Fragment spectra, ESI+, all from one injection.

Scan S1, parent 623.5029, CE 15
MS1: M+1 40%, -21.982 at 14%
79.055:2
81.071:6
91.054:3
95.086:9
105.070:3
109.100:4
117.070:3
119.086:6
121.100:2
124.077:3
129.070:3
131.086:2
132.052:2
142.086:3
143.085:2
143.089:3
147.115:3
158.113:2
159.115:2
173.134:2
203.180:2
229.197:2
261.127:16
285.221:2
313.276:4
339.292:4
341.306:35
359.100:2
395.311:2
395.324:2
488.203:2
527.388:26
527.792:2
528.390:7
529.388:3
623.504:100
No formula scored well. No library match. Retention time: 14.0 min.

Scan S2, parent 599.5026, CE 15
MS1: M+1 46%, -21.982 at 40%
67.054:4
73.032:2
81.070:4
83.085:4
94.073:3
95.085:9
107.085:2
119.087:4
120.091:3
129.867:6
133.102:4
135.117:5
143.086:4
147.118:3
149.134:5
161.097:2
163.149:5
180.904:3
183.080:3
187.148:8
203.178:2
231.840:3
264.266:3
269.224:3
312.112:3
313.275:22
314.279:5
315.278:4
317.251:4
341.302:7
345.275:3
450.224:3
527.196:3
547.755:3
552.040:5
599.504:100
Best ion formula, uncertain: C37H68NaO4+. Another ion of the same compound would help confirm this. Confidence 0.83. Retention time: 14.0 min.
Annotated peaks: 67.054: C5H7+; 81.070: C6H9+; 83.085: C6H11+; 95.085: C7H11+; 107.085: C8H11+; 133.102: C10H13+; 135.117: C10H15+; 143.086: C11H11+; 147.118: C11H15+; 161.097: C11H13O+; 163.149: C12H19+; 187.148: C14H19+; 313.275: C19H37O3+; 341.302: C21H41O3+; 599.504: precursor

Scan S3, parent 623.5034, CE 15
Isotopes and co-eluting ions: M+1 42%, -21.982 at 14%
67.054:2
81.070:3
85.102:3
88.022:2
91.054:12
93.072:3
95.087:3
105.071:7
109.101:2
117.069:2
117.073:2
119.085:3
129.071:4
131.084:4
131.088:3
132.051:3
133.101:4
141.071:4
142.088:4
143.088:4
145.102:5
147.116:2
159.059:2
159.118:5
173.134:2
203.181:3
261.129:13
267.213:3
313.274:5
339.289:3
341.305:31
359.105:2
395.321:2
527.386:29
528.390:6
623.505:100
No formula scored well. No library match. Retention time: 14.0 min.

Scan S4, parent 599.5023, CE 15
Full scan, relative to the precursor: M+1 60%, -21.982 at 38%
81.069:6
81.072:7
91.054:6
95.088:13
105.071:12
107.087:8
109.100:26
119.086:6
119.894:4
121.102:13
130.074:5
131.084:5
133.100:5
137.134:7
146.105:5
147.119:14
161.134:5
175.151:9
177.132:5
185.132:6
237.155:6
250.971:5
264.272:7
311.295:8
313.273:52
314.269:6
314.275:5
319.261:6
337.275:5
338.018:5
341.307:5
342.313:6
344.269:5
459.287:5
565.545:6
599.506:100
Best ion formula, uncertain: C39H67O4+. Confidence 0.66. Retention time: 14.0 min.
Annotated peaks: 81.069: C6H9+; 91.054: C7H7+; 105.071: C8H9+; 107.087: C8H11+; 109.100: C8H13+; 119.086: C9H11+; 121.102: C9H13+; 131.084: C10H11+; 133.100: C10H13+; 185.132: C14H17+; 311.295: C20H39O2+; 313.273: C19H37O3+; 319.261: C21H35O2+; 337.275: C21H37O3+; 341.307: C21H41O3+; 599.506: precursor

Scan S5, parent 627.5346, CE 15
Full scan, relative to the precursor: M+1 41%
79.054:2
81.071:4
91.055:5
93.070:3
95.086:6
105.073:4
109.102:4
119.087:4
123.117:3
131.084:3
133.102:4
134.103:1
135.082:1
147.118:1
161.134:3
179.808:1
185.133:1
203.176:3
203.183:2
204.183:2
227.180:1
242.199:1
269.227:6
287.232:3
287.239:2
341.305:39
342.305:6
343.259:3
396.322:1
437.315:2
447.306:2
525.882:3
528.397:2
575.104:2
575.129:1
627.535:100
Best ion formula, uncertain: C41H71O4+. Retention time: 14.0 min.
Annotated peaks: 79.054: C6H7+; 81.071: C6H9+; 91.055: C7H7+; 93.070: C7H9+; 95.086: C7H11+; 109.102: C8H13+; 123.117: C9H15+; 131.084: C10H11+; 133.102: C10H13+; 161.134: C12H17+; 269.227: C20H29+; 341.305: C21H41O3+; 343.259: C23H35O2+; 627.535: precursor

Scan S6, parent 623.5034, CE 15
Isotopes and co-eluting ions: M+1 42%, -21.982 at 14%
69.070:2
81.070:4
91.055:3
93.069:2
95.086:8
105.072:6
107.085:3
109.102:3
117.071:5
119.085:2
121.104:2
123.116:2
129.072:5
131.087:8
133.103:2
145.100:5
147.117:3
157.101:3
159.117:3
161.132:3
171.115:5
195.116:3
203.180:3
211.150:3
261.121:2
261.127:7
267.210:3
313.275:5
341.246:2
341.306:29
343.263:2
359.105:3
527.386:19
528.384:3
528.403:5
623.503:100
No formula scored well. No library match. Retention time: 14.0 min.

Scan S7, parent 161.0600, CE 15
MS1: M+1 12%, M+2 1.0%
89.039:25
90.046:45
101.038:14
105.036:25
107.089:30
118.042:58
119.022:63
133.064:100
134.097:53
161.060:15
Best ion formula, uncertain: C10H9O2+. Confidence 0.88. Retention time: 14.0 min.
Annotated peaks: 89.039: C7H5+ loss of C3H4O2; 101.038: C8H5+ loss of C2H4O2; 133.064: C9H9O+ loss of CO; 161.060: precursor

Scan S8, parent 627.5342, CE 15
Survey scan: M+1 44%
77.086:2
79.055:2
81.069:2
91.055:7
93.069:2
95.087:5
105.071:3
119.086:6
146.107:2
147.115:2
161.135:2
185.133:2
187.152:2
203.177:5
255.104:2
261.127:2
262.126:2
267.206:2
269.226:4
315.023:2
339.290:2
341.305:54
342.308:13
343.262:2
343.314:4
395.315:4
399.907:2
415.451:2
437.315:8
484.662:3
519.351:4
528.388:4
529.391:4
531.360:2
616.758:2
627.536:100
Best ion formula, uncertain: C41H71O4+. A better scan would help confirm this. Confidence 0.72. Retention time: 14.0 min.
Annotated peaks: 81.069: C6H9+; 91.055: C7H7+; 95.087: C7H11+; 119.086: C9H11+; 185.133: C14H17+; 203.177: C15H23+; 269.226: C20H29+; 341.305: C21H41O3+; 343.262: C23H35O2+; 395.315: C24H43O4+; 627.536: precursor

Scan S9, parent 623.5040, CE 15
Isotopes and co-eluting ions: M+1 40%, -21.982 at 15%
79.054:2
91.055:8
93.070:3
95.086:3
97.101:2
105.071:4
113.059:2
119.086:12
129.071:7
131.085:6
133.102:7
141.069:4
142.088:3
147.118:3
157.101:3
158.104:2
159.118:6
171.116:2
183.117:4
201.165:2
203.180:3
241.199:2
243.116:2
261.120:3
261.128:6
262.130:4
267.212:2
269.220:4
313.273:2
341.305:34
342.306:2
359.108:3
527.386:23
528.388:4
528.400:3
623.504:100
Best ion formula, uncertain: C39H68NaO4+. Another ion of the same compound would help confirm this. Confidence 0.52. Retention time: 14.0 min.
Annotated peaks: 79.054: C6H7+; 91.055: C7H7+; 93.070: C7H9+; 95.086: C7H11+; 97.101: C7H13+; 105.071: C8H9+; 113.059: C6H9O2+; 119.086: C9H11+; 131.085: C10H11+; 133.102: C10H13+; 141.069: C11H9+; 147.118: C11H15+; 157.101: C12H13+; 171.116: C13H15+; 183.117: C14H15+; 201.165: C15H21+; 203.180: C15H23+; 267.212: C20H27+; 313.273: C19H37O3+; 341.305: C21H41O3+; 623.504: precursor

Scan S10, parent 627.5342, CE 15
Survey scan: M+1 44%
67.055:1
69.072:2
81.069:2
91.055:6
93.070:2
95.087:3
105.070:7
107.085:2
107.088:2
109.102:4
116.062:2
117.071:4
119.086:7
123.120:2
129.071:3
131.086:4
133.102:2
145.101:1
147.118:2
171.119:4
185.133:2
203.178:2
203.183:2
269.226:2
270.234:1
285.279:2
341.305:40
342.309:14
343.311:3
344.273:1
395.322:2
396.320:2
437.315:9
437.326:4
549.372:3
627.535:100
Best ion formula, uncertain: C41H71O4+. Retention time: 14.0 min.
Annotated peaks: 81.069: C6H9+; 91.055: C7H7+; 93.070: C7H9+; 105.070: C8H9+; 107.085: C8H11+; 109.102: C8H13+; 117.071: C9H9+; 119.086: C9H11+; 129.071: C10H9+; 131.086: C10H11+; 133.102: C10H13+; 147.118: C11H15+; 203.178: C15H23+; 269.226: C20H29+; 341.305: C21H41O3+; 627.535: precursor

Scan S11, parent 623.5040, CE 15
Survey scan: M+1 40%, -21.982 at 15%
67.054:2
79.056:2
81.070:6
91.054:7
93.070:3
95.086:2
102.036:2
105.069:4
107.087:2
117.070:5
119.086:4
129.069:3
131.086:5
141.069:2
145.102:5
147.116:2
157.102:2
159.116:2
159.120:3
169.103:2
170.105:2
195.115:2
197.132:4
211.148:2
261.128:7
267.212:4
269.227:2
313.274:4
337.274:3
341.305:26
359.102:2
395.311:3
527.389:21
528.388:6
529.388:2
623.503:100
No formula scored well. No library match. Retention time: 14.0 min.

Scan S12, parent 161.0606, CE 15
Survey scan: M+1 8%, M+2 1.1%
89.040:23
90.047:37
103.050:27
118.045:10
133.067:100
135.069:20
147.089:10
The ion is C10H9O2+. A better scan would help confirm this. Retention time: 14.0 min.

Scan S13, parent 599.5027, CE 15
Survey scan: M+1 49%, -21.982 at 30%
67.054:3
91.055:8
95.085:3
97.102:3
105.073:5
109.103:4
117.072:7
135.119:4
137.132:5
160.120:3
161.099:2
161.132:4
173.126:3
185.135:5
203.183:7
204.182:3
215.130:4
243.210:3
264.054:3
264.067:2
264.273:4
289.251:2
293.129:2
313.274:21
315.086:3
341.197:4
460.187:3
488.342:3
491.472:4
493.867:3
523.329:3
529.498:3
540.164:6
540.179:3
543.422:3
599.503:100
Best ion formula, uncertain: C37H68NaO4+. Another ion of the same compound would help confirm this. Retention time: 14.0 min.

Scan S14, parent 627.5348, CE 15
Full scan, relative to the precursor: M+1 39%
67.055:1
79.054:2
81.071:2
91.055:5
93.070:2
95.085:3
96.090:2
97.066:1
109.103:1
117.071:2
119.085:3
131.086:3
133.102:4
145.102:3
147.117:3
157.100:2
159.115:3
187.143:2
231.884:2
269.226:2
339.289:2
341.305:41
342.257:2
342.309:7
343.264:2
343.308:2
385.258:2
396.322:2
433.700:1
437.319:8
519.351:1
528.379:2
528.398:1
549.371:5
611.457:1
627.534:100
Best ion formula, uncertain: C41H71O4+. Retention time: 14.0 min.
Annotated peaks: 79.054: C6H7+; 81.071: C6H9+; 91.055: C7H7+; 95.085: C7H11+; 119.085: C9H11+; 131.086: C10H11+; 133.102: C10H13+; 145.102: C11H13+; 147.117: C11H15+; 157.100: C12H13+; 159.115: C12H15+; 269.226: C20H29+; 339.289: C21H39O3+; 341.305: C21H41O3+; 343.264: C23H35O2+; 627.534: precursor

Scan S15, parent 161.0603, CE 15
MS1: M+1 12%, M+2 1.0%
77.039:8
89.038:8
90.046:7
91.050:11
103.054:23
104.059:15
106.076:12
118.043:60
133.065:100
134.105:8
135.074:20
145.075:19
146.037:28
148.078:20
Ion C10H9O2+, likely [M+H]+ of C10H8O2; structure open. Confidence 0.81. Retention time: 14.0 min.
Annotated peaks: 77.039: C6H5+ loss of C4H4O2; 89.038: C7H5+ loss of C3H4O2; 103.054: C8H7+ loss of C2H2O2; 133.065: C9H9O+ loss of CO
Ranked candidates: 16% 4-Methylcoumarin, Cc1cc(=O)oc2ccccc12 as [M+H]+; 5% 2-Methoxycinnamic acid, COc1ccccc1C=CC(=O)O as [M+H-H2O]+; 3% C=C(C)C(=O)c1cccc2c1O2 as [M+H]+; 76% other

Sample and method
Instrument: Waters SYNAPT G2-S
